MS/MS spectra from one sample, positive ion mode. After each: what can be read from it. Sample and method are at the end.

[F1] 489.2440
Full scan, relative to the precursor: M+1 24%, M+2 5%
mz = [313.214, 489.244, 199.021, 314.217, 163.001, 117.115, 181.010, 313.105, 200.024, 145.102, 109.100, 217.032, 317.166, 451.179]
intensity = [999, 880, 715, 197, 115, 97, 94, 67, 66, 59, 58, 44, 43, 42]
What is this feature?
Likely Androsterone glucuronide, CC12CCC3C(CCC4CC(OC5OC(C(=O)O)C(O)C(O)C5O)CCC43C)C1CCC2=O or a close isomer (C25H38O8, [M+Na]+). Class: Steroids and steroid derivatives. RT = 7.1 min Energy setting: 15.
Fragment ions: m/z 489.244 precursor; m/z 313.214 C19H30NaO2+ loss of C6H8O6; m/z 313.105 C16H18NaO5+ loss of C9H20O3; m/z 217.032 C6H10NaO7+; m/z 199.021 C6H8NaO6+; m/z 181.010 C6H6NaO5+; m/z 163.001 C6H4NaO4+; m/z 145.102 C11H13+
Structure candidates for C25H38O8 [M+Na]+, most likely first: Androsterone glucuronide, CC12CCC3C(CCC4CC(OC5OC(C(=O)O)C(O)C(O)C5O)CCC43C)C1CCC2=O (85%); 5alpha-dihydrotestosterone 17-O-(beta-glucuronate), CC12CCC(=O)CC1CCC1C2CCC2(C)C(OC3OC(C(=O)O)C(O)C(O)C3O)CCC12 (5%); something else (10%)

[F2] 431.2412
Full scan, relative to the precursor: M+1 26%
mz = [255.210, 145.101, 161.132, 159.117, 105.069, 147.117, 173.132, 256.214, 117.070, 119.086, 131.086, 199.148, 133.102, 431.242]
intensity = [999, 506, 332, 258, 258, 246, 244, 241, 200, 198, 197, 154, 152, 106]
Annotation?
Likely Androsterone glucuronide, CC12CCC3C(CCC4CC(OC5OC(C(=O)O)C(O)C(O)C5O)CCC43C)C1CCC2=O or a close isomer (C25H38O8, [M+H-2H2O]+). Class: Steroids and steroid derivatives. RT = 7.1 min Energy setting: 15.
Fragment ions: m/z 431.242 precursor; m/z 255.210 C19H27+ loss of C6H8O6; m/z 199.148 C15H19+; m/z 173.132 C13H17+; m/z 161.132 C12H17+; m/z 159.117 C12H15+; m/z 147.117 C11H15+; m/z 145.101 C11H13+; m/z 133.102 C10H13+; m/z 131.086 C10H11+; m/z 119.086 C9H11+; m/z 117.070 C9H9+; m/z 105.069 C8H9+
Structure candidates for C25H38O8 [M+H-2H2O]+, most likely first: Androsterone glucuronide, CC12CCC3C(CCC4CC(OC5OC(C(=O)O)C(O)C(O)C5O)CCC43C)C1CCC2=O (81%); 5alpha-dihydrotestosterone 17-O-(beta-glucuronate), CC12CCC(=O)CC1CCC1C2CCC2(C)C(OC3OC(C(=O)O)C(O)C(O)C3O)CCC12 (6%); something else (13%)

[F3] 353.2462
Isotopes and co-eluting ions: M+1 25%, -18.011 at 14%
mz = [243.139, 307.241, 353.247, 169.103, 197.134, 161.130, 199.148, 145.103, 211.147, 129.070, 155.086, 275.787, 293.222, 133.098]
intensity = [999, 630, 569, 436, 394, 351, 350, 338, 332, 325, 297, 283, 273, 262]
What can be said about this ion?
Ion formula C24H33O2+; adduct and structure open. RT = 7.2 min Energy setting: 15.

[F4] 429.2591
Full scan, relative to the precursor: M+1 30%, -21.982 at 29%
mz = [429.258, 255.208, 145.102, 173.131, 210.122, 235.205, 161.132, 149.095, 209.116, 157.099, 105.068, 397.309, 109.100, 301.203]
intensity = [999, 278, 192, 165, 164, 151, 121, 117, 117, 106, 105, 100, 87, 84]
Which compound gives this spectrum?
By mass alone: 145.102 C11H13+. Ranked ion formulas (unconfirmed): C24H38NaO5+ (score 0.08, explains 87%). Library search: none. RT = 7.2 min Energy setting: 15.

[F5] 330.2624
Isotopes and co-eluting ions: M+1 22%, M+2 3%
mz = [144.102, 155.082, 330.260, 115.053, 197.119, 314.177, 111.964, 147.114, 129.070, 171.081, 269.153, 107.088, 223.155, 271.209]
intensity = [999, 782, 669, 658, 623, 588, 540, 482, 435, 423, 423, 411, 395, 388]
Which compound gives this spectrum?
Ion formula probably C18H36NO4+. This scan alone may not settle the call. Some main peaks are unassigned, so the spectrum may be mixed. RT = 7.3 min Energy setting: 15.

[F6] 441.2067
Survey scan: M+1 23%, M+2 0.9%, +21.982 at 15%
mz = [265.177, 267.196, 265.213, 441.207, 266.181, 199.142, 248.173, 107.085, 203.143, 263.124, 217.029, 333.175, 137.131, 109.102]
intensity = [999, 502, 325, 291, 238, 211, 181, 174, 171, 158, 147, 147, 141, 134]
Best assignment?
Neutral losses: C6H8O6 to 265.177. By mass alone: 109.102 C8H13+. No formula scored well. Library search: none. RT = 7.3 min Energy setting: 15.

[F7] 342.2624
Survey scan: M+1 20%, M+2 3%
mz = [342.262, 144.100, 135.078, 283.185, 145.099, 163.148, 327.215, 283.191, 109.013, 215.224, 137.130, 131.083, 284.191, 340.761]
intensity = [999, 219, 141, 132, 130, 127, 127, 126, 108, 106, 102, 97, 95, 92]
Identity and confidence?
Ion formula probably C19H36NO4+. This scan alone may not settle the call. RT = 7.3 min Energy setting: 15.

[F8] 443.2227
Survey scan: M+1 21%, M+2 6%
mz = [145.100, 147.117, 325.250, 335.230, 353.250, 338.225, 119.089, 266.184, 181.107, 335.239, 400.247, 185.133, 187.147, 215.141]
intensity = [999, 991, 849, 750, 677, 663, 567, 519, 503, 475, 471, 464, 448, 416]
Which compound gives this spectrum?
Ion formula probably C20H36NaO9+. This scan alone may not settle the call. RT = 7.3 min Energy setting: 15.

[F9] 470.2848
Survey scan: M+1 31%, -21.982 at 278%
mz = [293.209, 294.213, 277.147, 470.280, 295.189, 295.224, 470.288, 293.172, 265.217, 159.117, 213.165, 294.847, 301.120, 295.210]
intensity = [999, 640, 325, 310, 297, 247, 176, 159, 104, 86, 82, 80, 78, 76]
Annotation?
Ion formula probably C26H41NNaO5+. This scan alone may not settle the call. RT = 7.3 min Energy setting: 15.
Fragment ions: m/z 470.288 precursor; m/z 295.224 C16H32NaO3+ loss of C10H9NO2; m/z 265.217 C17H29O2+; m/z 213.165 C16H21+; m/z 159.117 C12H15+

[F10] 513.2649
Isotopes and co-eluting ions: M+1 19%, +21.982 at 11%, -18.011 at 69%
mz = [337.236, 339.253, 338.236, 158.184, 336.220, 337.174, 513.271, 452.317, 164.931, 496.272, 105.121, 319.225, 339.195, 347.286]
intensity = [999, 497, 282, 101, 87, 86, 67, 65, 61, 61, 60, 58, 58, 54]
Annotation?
Ion C24H42NaO10+, likely [M+Na]+ of C24H42O10; structure open. Class: Fatty Acyls. This scan alone may not settle the call. RT = 7.4 min Energy setting: 15.
Fragment ions: m/z 513.271 precursor; m/z 339.195 C22H27O3+ loss of C2H15NaO7; m/z 337.236 C18H34NaO4+ loss of C6H8O6
Structure candidates for C24H42O10 [M+Na]+, most likely first: 10-Hydroxy-octadec-12Z-enoate-9-glucuronide, CCCCCC=CCC(O)C(CCCCCCCC(=O)O)OC1OC(C(=O)O)C(O)C(O)C1O (6%); 9-Hydroxy-10-O-glucuronoside-12Z-octadecenoate, CCCCCC=CCC(OC1OC(C(=O)O)C(O)C(O)C1O)C(O)CCCCCCCC(=O)O (5%); 12-Hydroxy-13-O-glucuronoside-octadec-9Z-enoate, CCCCCC(O)C(CC=CCCCCCCCC(=O)O)OC1OC(C(=O)O)C(O)C(O)C1O (4%); 12-O-Glucuronoside-13-hydroxyoctadec-9Z-enoate, CCCCCC(OC1OC(C(=O)O)C(O)C(O)C1O)C(O)CC=CCCCCCCCC(=O)O (4%); something else (81%)

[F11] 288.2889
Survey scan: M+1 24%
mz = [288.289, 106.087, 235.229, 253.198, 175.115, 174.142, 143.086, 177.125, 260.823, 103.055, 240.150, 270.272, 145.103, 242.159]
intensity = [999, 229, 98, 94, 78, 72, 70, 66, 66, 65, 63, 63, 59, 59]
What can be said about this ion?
Ion formula probably C17H38NO2+. RT = 7.4 min Energy setting: 15.

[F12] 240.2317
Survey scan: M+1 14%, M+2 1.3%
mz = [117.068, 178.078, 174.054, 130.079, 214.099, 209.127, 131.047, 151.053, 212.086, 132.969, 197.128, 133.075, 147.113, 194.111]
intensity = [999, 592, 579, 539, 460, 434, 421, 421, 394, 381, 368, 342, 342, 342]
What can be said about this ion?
Ion formula C15H30NO+; adduct and structure open. This scan alone may not settle the call. Some main peaks are unassigned, so the spectrum may be mixed. RT = 7.5 min Energy setting: 15.

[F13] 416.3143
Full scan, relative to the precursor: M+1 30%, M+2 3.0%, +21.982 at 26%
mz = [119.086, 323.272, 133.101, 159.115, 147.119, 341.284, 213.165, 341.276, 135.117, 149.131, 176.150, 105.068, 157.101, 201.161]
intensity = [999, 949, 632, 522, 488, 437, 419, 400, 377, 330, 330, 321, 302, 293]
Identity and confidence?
[M+H-H2O]+ of C26H43NO4; a weak lead is Glycolithocholic acid, CC(CCC(=O)NCC(=O)O)C1CCC2C3CCC4CC(O)CCC4(C)C3CCC12C or something close to it. RT = 7.5 min Energy setting: 15.

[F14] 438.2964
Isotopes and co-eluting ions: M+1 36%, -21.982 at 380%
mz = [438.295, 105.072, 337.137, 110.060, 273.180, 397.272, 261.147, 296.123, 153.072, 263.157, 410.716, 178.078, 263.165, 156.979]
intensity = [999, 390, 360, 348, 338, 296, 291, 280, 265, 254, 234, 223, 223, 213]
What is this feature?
Ion formula probably C26H41NNaO3+. This ion alone may not settle the call. RT = 7.5 min Energy setting: 15.

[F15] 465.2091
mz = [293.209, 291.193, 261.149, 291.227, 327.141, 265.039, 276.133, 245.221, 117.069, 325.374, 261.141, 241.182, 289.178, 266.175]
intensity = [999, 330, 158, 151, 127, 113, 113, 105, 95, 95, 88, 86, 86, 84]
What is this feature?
Ion formula probably C22H34NaO9+. This spectrum alone may not be enough to confirm it. The spectrum may be mixed. RT = 7.5 min Energy setting: 15.
Fragment ions: m/z 289.178 C16H26NaO3+ loss of C6H8O6

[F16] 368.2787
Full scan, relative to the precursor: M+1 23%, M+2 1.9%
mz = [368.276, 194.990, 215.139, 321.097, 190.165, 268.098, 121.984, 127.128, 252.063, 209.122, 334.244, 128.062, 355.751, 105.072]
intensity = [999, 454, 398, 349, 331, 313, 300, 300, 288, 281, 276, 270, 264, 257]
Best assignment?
Ion formula probably C21H38NO4+. This scan alone may not settle the call. Some main peaks are unassigned, so the spectrum may be mixed. RT = 7.6 min Energy setting: 15.

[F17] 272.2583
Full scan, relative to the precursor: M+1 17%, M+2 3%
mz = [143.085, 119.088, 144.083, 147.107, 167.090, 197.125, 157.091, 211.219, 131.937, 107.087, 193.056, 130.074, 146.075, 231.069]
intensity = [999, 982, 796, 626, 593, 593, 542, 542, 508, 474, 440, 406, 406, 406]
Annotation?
Ion formula probably C16H34NO2+. Some main peaks are unassigned, so the spectrum may be mixed. RT = 7.7 min Energy setting: 15.

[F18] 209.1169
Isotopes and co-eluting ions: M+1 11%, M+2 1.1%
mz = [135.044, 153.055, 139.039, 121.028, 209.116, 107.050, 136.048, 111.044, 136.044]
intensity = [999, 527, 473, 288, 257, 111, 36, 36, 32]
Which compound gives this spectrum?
Ion C12H17O3+, likely [M+H]+ of C12H16O3; structure open. RT = 7.7 min Energy setting: 15.
Fragment ions: m/z 209.116 precursor; m/z 153.055 C8H9O3+ loss of C4H8; m/z 139.039 C7H7O3+ loss of C5H10; m/z 135.044 C8H7O2+ loss of C4H10O; m/z 121.028 C7H5O2+ loss of C5H12O; m/z 107.050 C7H7O+ loss of C5H10O2

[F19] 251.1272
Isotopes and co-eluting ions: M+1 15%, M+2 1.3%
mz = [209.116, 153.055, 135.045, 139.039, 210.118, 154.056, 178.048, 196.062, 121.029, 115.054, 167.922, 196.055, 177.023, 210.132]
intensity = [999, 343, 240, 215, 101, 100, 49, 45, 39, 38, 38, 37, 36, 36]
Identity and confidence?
Ion C14H19O4+, likely [M+H]+ of C14H18O4; structure open. RT = 7.7 min Energy setting: 15.
Fragment ions: m/z 209.116 C12H17O3+ loss of C2H2O; m/z 153.055 C8H9O3+ loss of C6H10O; m/z 139.039 C7H7O3+ loss of C7H12O; m/z 135.045 C8H7O2+ loss of C6H12O2

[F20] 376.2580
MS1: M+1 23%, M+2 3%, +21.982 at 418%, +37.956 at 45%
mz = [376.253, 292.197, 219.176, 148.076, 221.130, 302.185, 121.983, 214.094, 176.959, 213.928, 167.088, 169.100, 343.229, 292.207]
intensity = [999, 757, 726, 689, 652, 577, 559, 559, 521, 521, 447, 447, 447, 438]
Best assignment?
Ion formula C21H34N3O3+; adduct and structure open. This scan alone may not settle the call. RT = 7.8 min Energy setting: 15.

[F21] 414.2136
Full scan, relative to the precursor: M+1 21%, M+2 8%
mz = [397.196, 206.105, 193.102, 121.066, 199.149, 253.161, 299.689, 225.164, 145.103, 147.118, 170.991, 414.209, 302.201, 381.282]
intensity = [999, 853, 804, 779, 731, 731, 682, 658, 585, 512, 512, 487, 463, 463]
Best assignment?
Ion formula probably C21H33KN3O3+. This ion alone may not settle the call. RT = 7.8 min Energy setting: 15.
Fragment ions: m/z 302.201 C16H29KN3+ loss of C5H4O3; m/z 253.161 C18H21O+ loss of C3H12KN3O2; m/z 225.164 C17H21+ loss of C4H12KN3O3; m/z 206.105 C9H17KN3+; m/z 199.149 C15H19+; m/z 193.102 C15H13+; m/z 147.118 C11H15+; m/z 121.066 C8H9O+

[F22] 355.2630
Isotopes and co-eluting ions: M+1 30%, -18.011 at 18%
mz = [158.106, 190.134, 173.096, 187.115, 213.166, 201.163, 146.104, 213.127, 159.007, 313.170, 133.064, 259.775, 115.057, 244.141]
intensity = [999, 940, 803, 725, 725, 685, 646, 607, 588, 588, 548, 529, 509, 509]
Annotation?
Ion formula probably C24H35O2+. Some main peaks are unassigned, so the spectrum may be mixed. RT = 7.9 min Energy setting: 15.

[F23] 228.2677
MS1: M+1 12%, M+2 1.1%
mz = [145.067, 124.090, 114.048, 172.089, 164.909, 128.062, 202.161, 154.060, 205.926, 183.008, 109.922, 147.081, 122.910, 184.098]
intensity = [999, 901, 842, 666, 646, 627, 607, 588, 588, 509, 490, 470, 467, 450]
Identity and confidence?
Ion formula probably C15H34N+. This scan alone may not settle the call. Some main peaks are unassigned, so the spectrum may be mixed. RT = 8.0 min Energy setting: 15.

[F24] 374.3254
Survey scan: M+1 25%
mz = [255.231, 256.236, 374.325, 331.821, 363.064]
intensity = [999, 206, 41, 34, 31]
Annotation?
Likely bis(2-hydroxyethyl)-methyl-(2-tetradecanoyloxyethyl)azanium, CCCCCCCCCCCCCC(=O)OCC[N+](C)(CCO)CCO or a close isomer (C21H44NO4, [M]+). This scan alone may not settle the call. RT = 8.0 min Energy setting: 15.
Fragment ions: m/z 374.325 precursor; m/z 255.231 C16H31O2+ loss of C5H13NO2
Structure candidates for C21H44NO4 [M]+, most likely first: bis(2-hydroxyethyl)-methyl-(2-tetradecanoyloxyethyl)azanium, CCCCCCCCCCCCCC(=O)OCC[N+](C)(CCO)CCO (70%); something else (30%)

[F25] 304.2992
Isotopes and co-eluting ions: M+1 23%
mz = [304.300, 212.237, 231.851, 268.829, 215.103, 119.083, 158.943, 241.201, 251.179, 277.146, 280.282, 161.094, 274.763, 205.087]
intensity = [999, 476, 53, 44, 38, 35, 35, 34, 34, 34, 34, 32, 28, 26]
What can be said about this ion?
[M]+ of C21H38N; a weak lead is Benzododecinium, CCCCCCCCCCCC[N+](C)(C)Cc1ccccc1 or something close to it. Class: Benzene and substituted derivatives. RT = 8.1 min Energy setting: 15.
Fragment ions: m/z 304.300 precursor; m/z 212.237 C14H30N+ loss of C7H8
Structure candidates for C21H38N [M]+, most likely first: Benzododecinium, CCCCCCCCCCCC[N+](C)(C)Cc1ccccc1 (43%); something else (57%)

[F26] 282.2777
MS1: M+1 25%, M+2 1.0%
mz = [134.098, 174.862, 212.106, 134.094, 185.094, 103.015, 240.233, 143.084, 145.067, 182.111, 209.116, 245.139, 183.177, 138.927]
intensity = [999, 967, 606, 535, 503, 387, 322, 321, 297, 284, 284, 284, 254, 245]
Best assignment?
Ion formula probably C18H36NO+. This scan alone may not settle the call. Some main peaks are unassigned, so the spectrum may be mixed. RT = 8.1 min Energy setting: 15.

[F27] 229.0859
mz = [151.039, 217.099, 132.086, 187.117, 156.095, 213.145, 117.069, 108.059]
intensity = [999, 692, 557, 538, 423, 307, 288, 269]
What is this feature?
Ion formula probably C14H13O3+. Some main peaks are unassigned, so the spectrum may be mixed. The spectrum may be mixed. RT = 8.3 min Energy setting: 15.

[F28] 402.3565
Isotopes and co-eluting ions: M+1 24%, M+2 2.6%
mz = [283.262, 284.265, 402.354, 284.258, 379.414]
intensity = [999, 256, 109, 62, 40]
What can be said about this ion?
Ion formula probably C23H48NO4+. This scan alone may not settle the call. RT = 8.5 min Energy setting: 15.
Fragment ions: m/z 402.354 precursor; m/z 284.258 C17H34NO2+ loss of C6H14O2; m/z 283.262 C18H35O2+ loss of C5H13NO2

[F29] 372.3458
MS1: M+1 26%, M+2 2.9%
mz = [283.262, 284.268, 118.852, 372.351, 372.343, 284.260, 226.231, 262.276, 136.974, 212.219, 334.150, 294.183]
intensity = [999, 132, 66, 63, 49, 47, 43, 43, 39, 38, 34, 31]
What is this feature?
Ion formula C22H46NO3+; adduct and structure open. This scan alone may not settle the call. RT = 8.5 min Energy setting: 15.
Fragment ions: m/z 372.351 precursor; m/z 372.343 precursor; m/z 284.260 C17H34NO2+ loss of C5H12O; m/z 283.262 C18H35O2+ loss of C4H11NO

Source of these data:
Instrument: Waters SYNAPT G2-S
